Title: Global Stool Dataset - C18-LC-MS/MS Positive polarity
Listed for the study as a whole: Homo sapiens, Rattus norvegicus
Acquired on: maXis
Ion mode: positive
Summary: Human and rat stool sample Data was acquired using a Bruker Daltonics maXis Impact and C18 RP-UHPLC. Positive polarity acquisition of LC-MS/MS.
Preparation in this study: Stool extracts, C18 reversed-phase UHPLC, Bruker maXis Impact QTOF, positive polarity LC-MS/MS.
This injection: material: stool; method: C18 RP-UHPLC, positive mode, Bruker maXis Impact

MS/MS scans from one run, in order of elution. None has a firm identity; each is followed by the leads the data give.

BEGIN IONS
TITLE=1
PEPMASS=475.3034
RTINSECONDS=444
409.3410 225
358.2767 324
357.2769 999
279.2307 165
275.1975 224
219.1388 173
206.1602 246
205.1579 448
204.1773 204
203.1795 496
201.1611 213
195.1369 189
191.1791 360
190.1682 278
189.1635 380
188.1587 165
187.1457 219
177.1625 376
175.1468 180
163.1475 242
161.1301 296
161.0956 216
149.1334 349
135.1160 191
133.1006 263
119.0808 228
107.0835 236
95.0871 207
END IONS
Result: Fragment formulas: 357.2769 C24H37O2+, 203.1795 C15H23+. Ion formula probably C28H43O6+.

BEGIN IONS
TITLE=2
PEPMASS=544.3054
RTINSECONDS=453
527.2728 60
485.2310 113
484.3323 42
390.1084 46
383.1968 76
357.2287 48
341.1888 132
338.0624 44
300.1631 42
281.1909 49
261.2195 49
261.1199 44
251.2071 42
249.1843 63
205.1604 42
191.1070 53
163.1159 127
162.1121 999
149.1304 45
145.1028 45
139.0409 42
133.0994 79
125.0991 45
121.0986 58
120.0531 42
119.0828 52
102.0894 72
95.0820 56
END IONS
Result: Mass differences fit C3H9N to 485.2310. Fragments with one fitting formula: 162.1121 C7H16NO3+. Formula: undetermined. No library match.

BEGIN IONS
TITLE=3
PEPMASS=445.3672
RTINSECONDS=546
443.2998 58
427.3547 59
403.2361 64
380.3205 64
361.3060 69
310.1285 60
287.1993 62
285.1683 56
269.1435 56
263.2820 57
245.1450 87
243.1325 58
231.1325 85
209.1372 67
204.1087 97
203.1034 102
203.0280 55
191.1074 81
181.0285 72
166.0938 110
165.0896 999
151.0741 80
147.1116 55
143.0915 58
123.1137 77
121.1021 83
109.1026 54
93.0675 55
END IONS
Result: Fragments: 165.0896 C10H13O2+, 151.0741 C9H11O2+. Ion formula probably C29H49O3+.

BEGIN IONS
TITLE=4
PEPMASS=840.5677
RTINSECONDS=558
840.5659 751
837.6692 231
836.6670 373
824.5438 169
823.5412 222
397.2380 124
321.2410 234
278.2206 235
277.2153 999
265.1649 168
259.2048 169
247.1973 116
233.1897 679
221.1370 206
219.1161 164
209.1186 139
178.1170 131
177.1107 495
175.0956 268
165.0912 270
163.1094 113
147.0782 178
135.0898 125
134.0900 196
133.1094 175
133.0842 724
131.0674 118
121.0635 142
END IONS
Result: Mass differences fit NH3 to 823.5412. Assigned ions: 277.2153 C18H29O2+, 233.1897 C16H25O+. Ion formula probably C42H82NO15+.
Ranked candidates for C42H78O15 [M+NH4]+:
  Triton X-100.14, CC(C)(C)CC(C)(C)c1ccc(OCCOCCOCCOCCOCCOCCOCCOCCOCCOCCOCCOCCOCCOCCO)cc1 0.08
  CCCCCCCCc1ccc(OCCOCCOCCOCCOCCOCCOCCOCCOCCOCCOCCOCCOCCOCCO)cc1 0.03
  other 0.89

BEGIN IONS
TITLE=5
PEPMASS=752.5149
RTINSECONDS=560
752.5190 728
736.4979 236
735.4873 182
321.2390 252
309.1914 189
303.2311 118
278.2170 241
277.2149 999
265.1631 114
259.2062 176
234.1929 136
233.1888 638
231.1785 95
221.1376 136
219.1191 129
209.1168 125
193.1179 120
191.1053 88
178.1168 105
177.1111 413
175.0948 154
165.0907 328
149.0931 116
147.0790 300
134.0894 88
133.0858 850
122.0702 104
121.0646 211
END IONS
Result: Mass differences fit NH3 to 735.4873. Fragments with one fitting formula: 133.0858 C6H13O3+, 121.0646 C8H9O+. Possible markers: 133.0858 (polyethylene glycol unit). Formula: undetermined. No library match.

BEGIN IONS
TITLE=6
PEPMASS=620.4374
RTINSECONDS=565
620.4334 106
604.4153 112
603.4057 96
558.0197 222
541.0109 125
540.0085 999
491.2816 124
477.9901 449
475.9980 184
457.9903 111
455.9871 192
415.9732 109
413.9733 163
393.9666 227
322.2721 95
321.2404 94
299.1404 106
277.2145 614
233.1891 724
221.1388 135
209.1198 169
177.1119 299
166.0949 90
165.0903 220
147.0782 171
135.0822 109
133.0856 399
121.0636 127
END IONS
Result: Fragment formulas: 277.2145 C18H29O2+, 233.1891 C16H25O+, 177.1119 C8H17O4+, 133.0856 C6H13O3+. Likely formula C32H58O10 ([M+NH4]+, ion C32H62NO10+).

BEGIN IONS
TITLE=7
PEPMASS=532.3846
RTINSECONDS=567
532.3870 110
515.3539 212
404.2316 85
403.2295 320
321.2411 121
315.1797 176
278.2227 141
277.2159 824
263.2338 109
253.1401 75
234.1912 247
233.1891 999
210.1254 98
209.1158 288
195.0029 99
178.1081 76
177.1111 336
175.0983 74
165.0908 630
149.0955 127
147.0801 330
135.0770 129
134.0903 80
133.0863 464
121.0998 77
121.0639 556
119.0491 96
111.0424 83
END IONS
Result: Assigned ions: 277.2159 C18H29O2+, 233.1891 C16H25O+, 165.0908 C10H13O2+. [M+NH4]+ of C28H50O8, probably CC(C)(C)CC(C)(C)c1ccc(OCCOCCOCCOCCOCCOCCOCCO)cc1.
Ranked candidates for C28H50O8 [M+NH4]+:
  CC(C)(C)CC(C)(C)c1ccc(OCCOCCOCCOCCOCCOCCOCCO)cc1 0.73
  other 0.27

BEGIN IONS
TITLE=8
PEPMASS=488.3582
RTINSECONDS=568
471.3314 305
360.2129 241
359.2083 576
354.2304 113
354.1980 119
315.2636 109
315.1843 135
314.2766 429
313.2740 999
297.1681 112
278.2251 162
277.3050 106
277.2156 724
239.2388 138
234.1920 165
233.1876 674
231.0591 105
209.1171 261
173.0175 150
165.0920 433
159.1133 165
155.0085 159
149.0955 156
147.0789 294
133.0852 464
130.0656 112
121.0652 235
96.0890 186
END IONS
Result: Mass differences fit NH3 to 471.3314. Ion formula probably C26H50NO7+. This scan alone may not settle the call.

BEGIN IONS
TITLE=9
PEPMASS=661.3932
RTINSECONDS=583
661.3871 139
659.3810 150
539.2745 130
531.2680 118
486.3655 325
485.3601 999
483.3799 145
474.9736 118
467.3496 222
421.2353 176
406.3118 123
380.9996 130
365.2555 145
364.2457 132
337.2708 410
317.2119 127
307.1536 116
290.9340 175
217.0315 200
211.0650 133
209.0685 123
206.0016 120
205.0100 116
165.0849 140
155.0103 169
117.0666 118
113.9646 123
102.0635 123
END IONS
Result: Mass differences fit C6H8O6 to 485.3601. Ion formula probably C35H58NaO10+. This scan alone may not settle the call.

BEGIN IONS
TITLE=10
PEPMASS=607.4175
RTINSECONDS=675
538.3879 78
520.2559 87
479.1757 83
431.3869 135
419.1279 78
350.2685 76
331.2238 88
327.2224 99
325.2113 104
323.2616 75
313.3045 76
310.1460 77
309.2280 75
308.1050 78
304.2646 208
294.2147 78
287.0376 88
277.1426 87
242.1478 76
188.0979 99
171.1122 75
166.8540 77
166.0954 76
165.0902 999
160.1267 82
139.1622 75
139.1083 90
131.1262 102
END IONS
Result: Mass differences fit C6H8O6 to 431.3869. Main product ions: 431.3869 C29H51O2+, 331.2238 C21H31O3+, 277.1426 C16H21O4+, 165.0902 C10H13O2+. Ion formula probably C35H59O8+.

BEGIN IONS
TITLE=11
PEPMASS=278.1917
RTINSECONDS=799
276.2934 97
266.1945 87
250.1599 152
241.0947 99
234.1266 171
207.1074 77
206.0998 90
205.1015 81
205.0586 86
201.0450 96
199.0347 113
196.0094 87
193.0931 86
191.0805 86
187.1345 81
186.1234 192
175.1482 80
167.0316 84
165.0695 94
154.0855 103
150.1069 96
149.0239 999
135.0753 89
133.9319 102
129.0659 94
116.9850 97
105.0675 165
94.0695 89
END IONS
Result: Mass differences fit C2H4 to 250.1599. Ion formula probably C20H24N+. This scan alone may not settle the call. Much of the strong signal is not assigned to this ion.

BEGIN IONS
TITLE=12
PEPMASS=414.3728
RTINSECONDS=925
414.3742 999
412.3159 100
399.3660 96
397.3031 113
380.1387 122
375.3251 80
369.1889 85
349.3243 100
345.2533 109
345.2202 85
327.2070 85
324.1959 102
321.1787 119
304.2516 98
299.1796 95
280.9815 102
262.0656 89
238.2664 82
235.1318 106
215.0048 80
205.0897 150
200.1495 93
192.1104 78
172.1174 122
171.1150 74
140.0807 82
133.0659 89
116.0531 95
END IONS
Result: Ion formula probably C28H48NO+.
